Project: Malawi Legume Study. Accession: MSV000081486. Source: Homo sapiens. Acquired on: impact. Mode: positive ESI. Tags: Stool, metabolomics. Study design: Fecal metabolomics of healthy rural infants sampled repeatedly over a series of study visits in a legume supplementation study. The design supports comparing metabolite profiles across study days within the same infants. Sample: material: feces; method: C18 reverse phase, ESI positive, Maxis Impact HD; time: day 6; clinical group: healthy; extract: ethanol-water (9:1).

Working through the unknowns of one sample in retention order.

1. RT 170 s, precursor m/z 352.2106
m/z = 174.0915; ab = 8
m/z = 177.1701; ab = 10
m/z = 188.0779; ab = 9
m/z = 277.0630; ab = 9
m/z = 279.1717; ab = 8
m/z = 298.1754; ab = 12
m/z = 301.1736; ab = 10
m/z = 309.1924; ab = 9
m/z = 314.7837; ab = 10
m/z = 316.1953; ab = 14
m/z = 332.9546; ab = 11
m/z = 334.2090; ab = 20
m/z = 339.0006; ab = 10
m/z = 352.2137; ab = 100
Tentative composition C19H30NO5+. This scan alone may not settle the call.

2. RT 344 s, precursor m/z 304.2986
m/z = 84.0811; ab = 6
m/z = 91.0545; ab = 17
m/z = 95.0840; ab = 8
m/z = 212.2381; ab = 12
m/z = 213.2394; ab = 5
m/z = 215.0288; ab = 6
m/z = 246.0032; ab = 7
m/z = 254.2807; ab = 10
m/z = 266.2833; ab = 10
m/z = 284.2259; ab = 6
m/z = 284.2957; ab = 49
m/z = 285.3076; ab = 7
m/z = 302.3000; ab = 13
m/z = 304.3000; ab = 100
Small ions: 91.0545 C7H7+, 84.0811 C5H10N+. Often a marker: 91.0545 (benzyl or tropylium); isomers are possible. Formula: undetermined. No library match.

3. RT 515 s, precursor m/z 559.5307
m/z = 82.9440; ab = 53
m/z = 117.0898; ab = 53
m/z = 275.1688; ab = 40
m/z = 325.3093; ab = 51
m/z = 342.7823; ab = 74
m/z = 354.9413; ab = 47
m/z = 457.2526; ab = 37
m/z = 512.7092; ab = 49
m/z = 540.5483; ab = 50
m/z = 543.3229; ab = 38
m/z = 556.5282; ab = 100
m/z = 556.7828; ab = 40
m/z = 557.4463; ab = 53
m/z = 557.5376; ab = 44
Formula: undetermined. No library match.

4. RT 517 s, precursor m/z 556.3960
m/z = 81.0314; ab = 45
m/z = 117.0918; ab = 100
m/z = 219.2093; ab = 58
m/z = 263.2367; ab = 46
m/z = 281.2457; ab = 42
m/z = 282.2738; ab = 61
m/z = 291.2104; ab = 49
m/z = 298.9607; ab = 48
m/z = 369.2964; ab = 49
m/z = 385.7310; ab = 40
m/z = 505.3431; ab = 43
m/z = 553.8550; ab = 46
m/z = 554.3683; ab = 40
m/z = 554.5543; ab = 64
Small ions: 117.0918 C6H13O2+. Formula: undetermined. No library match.

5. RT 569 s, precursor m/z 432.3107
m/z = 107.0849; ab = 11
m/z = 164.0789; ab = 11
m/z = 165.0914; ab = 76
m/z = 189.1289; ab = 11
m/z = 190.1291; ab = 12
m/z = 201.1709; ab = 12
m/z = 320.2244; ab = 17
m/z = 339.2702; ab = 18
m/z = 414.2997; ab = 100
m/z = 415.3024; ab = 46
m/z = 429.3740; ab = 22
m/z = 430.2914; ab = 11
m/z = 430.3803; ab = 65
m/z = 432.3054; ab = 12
Tentative composition C26H42NO4+.
